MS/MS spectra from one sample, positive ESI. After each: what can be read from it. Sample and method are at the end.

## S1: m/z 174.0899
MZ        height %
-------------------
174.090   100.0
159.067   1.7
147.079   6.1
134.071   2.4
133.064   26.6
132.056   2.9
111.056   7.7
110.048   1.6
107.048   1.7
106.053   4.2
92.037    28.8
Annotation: Losses from the precursor: HCN to 147.079. By mass alone: 134.071 C7H8N3+, 132.056 C7H6N3+. No formula scored well. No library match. RT 12.8 min.

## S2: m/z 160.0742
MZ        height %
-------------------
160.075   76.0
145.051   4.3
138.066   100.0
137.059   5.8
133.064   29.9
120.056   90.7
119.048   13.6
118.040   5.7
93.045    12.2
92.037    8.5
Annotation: Losses from the precursor: HCN to 133.064. By mass alone: 120.056 C6H6N3+, 118.040 C6H4N3+, 93.045 C5H5N2+. No formula scored well. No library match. RT 12.8 min.

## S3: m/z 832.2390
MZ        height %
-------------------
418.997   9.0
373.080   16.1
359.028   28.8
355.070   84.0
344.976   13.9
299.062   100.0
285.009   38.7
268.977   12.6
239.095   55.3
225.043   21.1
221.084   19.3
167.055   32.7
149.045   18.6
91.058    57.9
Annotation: Reads as siloxane background ion. RT 12.8 min.

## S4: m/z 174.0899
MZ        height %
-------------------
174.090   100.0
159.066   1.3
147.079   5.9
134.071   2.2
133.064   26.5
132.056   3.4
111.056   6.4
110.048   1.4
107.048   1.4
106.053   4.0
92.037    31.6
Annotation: Losses from the precursor: HCN to 147.079. By mass alone: 134.071 C7H8N3+, 132.056 C7H6N3+. No formula scored well. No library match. RT 12.9 min.

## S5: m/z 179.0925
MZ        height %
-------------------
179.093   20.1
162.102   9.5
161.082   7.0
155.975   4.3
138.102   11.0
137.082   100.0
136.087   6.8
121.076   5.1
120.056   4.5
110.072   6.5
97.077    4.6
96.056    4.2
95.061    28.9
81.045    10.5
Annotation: Likely formula C8H10N4O ([M+H]+, ion C8H11N4O+). RT 12.9 min.
Peak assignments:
81.045 C4H5N2+ (C4H6N2O lost)
95.061 C5H7N2+ (C3H4N2O lost)
96.056 C4H6N3+ (C4H5NO lost)
97.077 C5H9N2+ (C3H2N2O lost)
110.072 C5H8N3+ (C3H3NO lost)
120.056 C6H6N3+ (C2H5NO lost)
121.076 C7H9N2+ (CH2N2O lost)
136.087 C7H10N3+ (HNCO lost)
137.082 C6H9N4+ (C2H2O lost)
161.082 C8H9N4+ (H2O lost)
179.093 C8H11N4O+ precursor

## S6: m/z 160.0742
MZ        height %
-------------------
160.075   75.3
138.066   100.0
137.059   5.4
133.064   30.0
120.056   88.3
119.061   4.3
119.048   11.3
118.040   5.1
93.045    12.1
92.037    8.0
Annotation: Losses from the precursor: HCN to 133.064. By mass alone: 120.056 C6H6N3+, 118.040 C6H4N3+, 93.045 C5H5N2+. No formula scored well. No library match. RT 12.9 min.

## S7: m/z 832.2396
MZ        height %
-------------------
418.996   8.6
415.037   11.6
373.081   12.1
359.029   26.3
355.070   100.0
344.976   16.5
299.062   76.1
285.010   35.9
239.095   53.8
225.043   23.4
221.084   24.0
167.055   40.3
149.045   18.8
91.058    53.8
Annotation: Reads as siloxane background ion. RT 12.9 min.

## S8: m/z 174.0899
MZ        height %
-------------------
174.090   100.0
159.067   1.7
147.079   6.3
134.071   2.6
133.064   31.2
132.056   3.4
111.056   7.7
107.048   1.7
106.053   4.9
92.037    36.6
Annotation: Losses from the precursor: HCN to 147.079. By mass alone: 134.071 C7H8N3+, 132.056 C7H6N3+. No formula scored well. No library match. RT 12.9 min.

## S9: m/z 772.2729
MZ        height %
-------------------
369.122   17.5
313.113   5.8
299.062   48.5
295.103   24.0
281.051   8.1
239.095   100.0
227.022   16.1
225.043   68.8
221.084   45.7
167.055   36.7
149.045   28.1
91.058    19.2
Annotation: Reads as siloxane background ion. RT 12.9 min.

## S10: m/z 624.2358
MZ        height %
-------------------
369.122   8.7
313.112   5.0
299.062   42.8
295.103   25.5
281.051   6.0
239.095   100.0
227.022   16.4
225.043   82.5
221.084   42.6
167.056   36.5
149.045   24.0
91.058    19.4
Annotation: Reads as siloxane background ion. RT 13.0 min.

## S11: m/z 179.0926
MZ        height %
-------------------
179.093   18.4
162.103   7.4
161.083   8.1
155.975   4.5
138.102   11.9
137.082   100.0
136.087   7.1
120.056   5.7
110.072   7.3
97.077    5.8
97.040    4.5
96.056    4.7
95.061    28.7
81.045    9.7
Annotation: Likely formula C8H10N4O ([M+H]+, ion C8H11N4O+). RT 13.0 min.
Peak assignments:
81.045 C4H5N2+ (C4H6N2O lost)
95.061 C5H7N2+ (C3H4N2O lost)
96.056 C4H6N3+ (C4H5NO lost)
97.040 C4H5N2O+ (C4H6N2 lost)
97.077 C5H9N2+ (C3H2N2O lost)
110.072 C5H8N3+ (C3H3NO lost)
120.056 C6H6N3+ (C2H5NO lost)
136.087 C7H10N3+ (HNCO lost)
137.082 C6H9N4+ (C2H2O lost)
161.083 C8H9N4+ (H2O lost)
179.093 C8H11N4O+ precursor

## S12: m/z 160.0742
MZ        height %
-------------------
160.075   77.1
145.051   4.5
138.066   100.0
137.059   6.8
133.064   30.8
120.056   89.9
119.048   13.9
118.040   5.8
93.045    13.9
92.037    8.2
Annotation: Losses from the precursor: HCN to 133.064. By mass alone: 120.056 C6H6N3+, 118.040 C6H4N3+, 93.045 C5H5N2+. No formula scored well. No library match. RT 13.0 min.

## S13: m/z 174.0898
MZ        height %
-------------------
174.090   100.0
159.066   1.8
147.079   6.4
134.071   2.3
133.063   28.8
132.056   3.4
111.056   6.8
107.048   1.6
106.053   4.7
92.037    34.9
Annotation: Losses from the precursor: HCN to 147.079. By mass alone: 134.071 C7H8N3+, 132.056 C7H6N3+. No formula scored well. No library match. RT 13.0 min.

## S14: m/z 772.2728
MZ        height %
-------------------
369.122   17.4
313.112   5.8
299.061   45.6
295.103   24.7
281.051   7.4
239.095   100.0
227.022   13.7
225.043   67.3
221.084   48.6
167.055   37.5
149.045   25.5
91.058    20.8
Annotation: Reads as siloxane background ion. RT 13.0 min.

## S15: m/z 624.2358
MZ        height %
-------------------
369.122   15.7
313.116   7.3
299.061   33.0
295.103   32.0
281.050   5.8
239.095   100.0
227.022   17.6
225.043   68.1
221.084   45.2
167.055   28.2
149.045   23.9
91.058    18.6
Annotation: Reads as siloxane background ion. RT 13.0 min.

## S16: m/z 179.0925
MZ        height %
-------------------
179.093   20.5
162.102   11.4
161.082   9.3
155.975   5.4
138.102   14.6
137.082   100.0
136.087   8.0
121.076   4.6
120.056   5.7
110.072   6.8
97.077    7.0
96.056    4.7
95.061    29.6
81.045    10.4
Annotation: Likely formula C8H10N4O ([M+H]+, ion C8H11N4O+). RT 13.1 min.
Peak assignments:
81.045 C4H5N2+ (C4H6N2O lost)
95.061 C5H7N2+ (C3H4N2O lost)
96.056 C4H6N3+ (C4H5NO lost)
97.077 C5H9N2+ (C3H2N2O lost)
110.072 C5H8N3+ (C3H3NO lost)
120.056 C6H6N3+ (C2H5NO lost)
121.076 C7H9N2+ (CH2N2O lost)
136.087 C7H10N3+ (HNCO lost)
137.082 C6H9N4+ (C2H2O lost)
161.082 C8H9N4+ (H2O lost)
179.093 C8H11N4O+ precursor

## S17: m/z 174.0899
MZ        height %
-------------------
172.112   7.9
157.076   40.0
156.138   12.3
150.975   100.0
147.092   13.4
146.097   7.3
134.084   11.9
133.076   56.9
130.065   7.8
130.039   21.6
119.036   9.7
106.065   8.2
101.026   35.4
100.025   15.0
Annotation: By mass alone: 146.097 C10H12N+, 133.076 C8H9N2+, 130.065 C9H8N+, 106.065 C7H8N+. No formula scored well. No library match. RT 13.1 min.

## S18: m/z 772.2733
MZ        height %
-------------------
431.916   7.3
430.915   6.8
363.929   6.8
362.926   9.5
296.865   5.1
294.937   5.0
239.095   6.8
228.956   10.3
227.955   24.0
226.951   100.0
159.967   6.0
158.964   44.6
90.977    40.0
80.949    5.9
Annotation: Reads as siloxane background ion. This scan alone may not settle the call. RT 13.1 min.

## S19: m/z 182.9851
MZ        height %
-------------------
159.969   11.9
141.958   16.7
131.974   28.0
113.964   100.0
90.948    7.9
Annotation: Reads as inorganic or metal-containing ion. RT 13.2 min.

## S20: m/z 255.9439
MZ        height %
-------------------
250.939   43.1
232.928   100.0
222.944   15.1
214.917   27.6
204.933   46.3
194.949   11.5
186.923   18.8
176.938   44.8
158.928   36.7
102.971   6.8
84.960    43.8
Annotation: Reads as inorganic or metal-containing ion. RT 13.2 min.

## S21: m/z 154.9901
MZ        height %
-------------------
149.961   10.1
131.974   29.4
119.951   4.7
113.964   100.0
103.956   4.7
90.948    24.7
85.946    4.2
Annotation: Reads as inorganic or metal-containing ion. RT 13.3 min.

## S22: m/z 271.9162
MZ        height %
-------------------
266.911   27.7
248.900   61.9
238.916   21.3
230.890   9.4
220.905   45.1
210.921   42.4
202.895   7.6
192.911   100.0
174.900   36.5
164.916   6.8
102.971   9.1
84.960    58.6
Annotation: Reads as inorganic or metal-containing ion. RT 13.3 min.

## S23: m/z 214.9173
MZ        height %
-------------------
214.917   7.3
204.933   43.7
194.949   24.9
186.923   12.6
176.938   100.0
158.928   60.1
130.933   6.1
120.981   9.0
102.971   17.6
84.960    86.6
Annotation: Reads as inorganic or metal-containing ion. RT 13.3 min.

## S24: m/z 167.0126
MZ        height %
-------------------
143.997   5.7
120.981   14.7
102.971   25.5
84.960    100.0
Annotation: Reads as inorganic or metal-containing ion. RT 13.3 min.

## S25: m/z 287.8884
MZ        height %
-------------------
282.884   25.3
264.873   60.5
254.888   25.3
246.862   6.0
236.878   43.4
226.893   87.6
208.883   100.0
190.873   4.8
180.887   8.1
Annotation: Reads as inorganic or metal-containing ion. RT 13.3 min.

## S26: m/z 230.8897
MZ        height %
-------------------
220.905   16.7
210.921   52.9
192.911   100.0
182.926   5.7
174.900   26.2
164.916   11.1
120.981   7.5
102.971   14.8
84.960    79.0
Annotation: Reads as inorganic or metal-containing ion. RT 13.3 min.

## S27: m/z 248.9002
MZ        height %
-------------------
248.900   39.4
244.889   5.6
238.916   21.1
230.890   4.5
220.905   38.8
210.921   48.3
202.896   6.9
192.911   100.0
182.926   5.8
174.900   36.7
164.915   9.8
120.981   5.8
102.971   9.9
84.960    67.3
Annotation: Reads as inorganic or metal-containing ion. RT 13.3 min.

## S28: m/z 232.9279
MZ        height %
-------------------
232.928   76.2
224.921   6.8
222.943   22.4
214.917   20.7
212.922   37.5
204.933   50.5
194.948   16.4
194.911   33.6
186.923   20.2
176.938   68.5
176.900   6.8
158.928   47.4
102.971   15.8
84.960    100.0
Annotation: Reads as inorganic or metal-containing ion. RT 13.3 min.

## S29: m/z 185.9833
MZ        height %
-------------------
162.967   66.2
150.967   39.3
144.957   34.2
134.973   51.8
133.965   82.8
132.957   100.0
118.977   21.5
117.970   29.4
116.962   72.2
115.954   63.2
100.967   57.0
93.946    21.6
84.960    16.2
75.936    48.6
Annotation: Reads as inorganic or metal-containing ion. RT 13.3 min.

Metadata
Source given for the study: environmental samples
MS platform: Q Exactive
Preparation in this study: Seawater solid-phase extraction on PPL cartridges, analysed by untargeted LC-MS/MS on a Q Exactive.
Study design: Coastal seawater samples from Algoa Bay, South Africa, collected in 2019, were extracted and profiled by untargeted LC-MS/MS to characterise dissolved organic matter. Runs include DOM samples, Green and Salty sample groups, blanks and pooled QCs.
Extract: PPL solid-phase extraction
Material: coastal sea water DOM
Study: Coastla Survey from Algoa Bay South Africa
